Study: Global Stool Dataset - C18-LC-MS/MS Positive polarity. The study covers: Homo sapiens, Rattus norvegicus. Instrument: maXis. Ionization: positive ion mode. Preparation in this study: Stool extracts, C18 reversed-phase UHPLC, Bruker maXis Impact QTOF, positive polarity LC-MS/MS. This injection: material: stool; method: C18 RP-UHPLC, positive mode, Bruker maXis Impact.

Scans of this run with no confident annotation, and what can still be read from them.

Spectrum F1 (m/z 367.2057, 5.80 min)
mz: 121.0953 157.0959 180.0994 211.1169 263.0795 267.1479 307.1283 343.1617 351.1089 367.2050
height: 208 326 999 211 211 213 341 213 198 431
Unknown.

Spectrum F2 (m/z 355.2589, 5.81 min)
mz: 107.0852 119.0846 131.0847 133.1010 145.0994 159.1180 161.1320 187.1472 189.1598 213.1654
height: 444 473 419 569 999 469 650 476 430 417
Low-mass fragments fit 161.1320 C12H17+, 133.1010 C10H13+, 131.0847 C10H11+, 119.0846 C9H11+, 107.0852 C8H11+.

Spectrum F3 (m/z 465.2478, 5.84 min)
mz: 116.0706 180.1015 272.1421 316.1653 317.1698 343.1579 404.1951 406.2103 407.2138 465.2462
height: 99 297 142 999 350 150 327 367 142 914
Low-mass fragments fit 116.0706 C5H10NO2+.
